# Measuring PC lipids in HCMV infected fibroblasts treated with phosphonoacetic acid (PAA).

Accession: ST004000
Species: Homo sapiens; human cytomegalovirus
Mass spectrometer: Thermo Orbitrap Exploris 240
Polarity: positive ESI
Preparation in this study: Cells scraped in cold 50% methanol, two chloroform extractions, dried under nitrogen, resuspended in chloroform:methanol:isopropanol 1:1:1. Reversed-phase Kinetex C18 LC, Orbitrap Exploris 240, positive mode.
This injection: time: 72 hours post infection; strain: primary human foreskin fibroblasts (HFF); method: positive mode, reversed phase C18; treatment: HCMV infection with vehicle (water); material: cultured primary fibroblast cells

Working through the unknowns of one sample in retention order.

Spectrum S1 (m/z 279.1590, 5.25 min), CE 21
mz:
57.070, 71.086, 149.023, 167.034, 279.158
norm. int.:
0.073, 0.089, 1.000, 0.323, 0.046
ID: [M+H]+ of C16H22O4; best candidate, uncertain: MEHP, CCCCC(CC)COC(=O)c1ccccc1C(=O)O. Class: Benzene and substituted derivatives. Confidence 0.67.
Annotated peaks: 279.158 C16H23O4+ (precursor); 167.034 C8H7O4+; 149.023 C8H5O3+; 71.086 C5H11+; 57.070 C4H9+
Possible structures for C16H22O4 [M+H]+ (probability): MEHP, CCCCC(CC)COC(=O)c1ccccc1C(=O)O, p=67%; Octyl hydrogen phthalate, CCCCCCCCOC(=O)c1ccccc1C(=O)O, p=4%; other, p=29%

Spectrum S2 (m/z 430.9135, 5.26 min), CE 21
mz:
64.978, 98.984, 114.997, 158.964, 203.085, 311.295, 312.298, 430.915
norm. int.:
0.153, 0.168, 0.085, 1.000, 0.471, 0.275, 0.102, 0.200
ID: Reads as inorganic or metal-containing ion. A better scan would help confirm this. Confidence 0.78. The spectrum may be mixed.

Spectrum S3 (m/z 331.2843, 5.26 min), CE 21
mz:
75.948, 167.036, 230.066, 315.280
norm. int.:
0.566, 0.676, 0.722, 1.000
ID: Tentative composition C19H39O4+. Another ion of the same compound would help confirm this. Much of the strong signal is not assigned to this ion.

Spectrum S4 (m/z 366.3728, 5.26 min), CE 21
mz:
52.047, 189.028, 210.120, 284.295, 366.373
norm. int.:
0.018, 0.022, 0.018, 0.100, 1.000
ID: Tentative composition C24H48NO+. Confidence 0.78.
Annotated peaks: 366.373 C24H48NO+ (precursor); 284.295 C18H38NO+ (C6H10 lost)
Possible structures for C24H47NO [M+H]+ (probability): N-cyclohexyloctadecanamide, CCCCCCCCCCCCCCCCCC(=O)NC1CCCCC1, p=11%; other, p=89%

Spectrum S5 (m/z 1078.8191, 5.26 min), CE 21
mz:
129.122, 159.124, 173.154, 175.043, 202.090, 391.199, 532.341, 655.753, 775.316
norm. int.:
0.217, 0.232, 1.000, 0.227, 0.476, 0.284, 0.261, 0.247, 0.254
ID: Not annotated.

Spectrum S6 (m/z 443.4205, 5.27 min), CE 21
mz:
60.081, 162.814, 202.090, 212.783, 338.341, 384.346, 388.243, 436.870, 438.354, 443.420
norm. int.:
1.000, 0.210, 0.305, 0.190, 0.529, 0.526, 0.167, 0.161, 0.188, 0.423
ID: Tentative composition C26H55N2O3+. A better scan would help confirm this. Confidence 0.72.
Annotated peaks: 443.420 C26H55N2O3+ (precursor); 384.346 C23H46NO3+ (C3H9N lost); 338.341 C22H44NO+; 60.081 C3H10N+

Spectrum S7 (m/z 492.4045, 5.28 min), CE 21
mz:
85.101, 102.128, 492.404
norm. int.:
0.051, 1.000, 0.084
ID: Tentatively CCCCCCNC(=O)CCC(C)C1CCC2C3C(O)CC4CC(O)CCC4(C)C3CC(O)C12C or a related isomer (C30H53NO4, [M+H]+). Confidence 0.62.
Annotated peaks: 492.404 C30H54NO4+ (precursor); 102.128 C6H16N+; 85.101 C6H13+
Possible structures for C30H53NO4 [M+H]+ (probability): CCCCCCNC(=O)CCC(C)C1CCC2C3C(O)CC4CC(O)CCC4(C)C3CC(O)C12C, p=24%; CCCCCCNC(=O)CCC(C)C1CCC2C3C(O)C(O)C4CC(O)CCC4(C)C3CCC12C (in silico), p=4%; other, p=72%

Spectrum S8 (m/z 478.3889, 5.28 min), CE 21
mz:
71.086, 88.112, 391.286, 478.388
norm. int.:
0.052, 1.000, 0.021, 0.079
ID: Tentative composition C29H52NO4+. Confidence 0.78.
Annotated peaks: 478.388 C29H52NO4+ (precursor); 88.112 C5H14N+; 71.086 C5H11+

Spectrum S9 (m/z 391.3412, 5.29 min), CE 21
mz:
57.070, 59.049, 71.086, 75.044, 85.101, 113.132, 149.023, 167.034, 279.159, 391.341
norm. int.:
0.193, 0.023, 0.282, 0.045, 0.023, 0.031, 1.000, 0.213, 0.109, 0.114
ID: Tentative composition C22H47O5+. The spectrum may be mixed.

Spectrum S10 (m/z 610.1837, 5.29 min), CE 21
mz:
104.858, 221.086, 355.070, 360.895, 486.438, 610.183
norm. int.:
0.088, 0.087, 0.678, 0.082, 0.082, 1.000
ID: Reads as siloxane background ion. A better scan would help confirm this. Confidence 0.93.

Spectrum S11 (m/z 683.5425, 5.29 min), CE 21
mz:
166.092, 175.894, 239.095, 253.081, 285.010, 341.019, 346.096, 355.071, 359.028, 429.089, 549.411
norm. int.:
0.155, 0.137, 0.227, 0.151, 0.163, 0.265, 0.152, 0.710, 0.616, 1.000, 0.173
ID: Reads as siloxane background ion. Confidence 0.95.

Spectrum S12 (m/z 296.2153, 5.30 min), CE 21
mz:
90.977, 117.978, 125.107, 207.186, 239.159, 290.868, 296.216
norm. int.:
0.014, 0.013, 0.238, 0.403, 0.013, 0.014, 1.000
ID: Tentative formulas, best first: C16H30N3S+ (score 0.81, explains 71%). Assuming C16H30N3S+: assigned ions: 207.186 C13H23N2+, 125.107 C7H13N2+.

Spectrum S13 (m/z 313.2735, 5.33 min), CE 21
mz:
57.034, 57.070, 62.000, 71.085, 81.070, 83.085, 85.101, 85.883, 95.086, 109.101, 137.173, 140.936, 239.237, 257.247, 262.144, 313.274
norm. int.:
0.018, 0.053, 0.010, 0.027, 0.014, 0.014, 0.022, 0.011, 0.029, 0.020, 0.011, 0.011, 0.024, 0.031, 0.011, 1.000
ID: Tentatively the lipid MG 16:0 (C19H38O4, [M+H-H2O]+). Confidence 0.56.
Annotated peaks: 313.274 C19H37O3+ (precursor); 257.247 C16H33O2+ (C3H4O lost); 239.237 C16H31O+ (C3H6O2 lost); 109.101 C8H13+; 95.086 C7H11+; 85.101 C6H13+; 83.085 C6H11+; 81.070 C6H9+; 71.085 C5H11+; 57.070 C4H9+; 57.034 C3H5O+

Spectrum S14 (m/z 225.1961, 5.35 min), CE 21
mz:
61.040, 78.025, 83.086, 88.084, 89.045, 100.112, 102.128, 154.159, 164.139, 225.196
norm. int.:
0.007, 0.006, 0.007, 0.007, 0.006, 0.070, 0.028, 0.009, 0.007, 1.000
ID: Tentative composition C13H25N2O+. Confidence 0.87.
Annotated peaks: 225.196 C13H25N2O+ (precursor); 154.159 C10H20N+ (C3H5NO lost); 102.128 C6H16N+; 100.112 C6H14N+; 83.086 C6H11+

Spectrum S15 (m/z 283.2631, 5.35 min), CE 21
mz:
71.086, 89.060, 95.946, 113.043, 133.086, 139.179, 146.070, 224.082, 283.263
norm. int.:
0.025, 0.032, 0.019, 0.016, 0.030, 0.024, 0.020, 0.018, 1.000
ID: Tentative composition C18H35O2+. May be an in-source fragment.
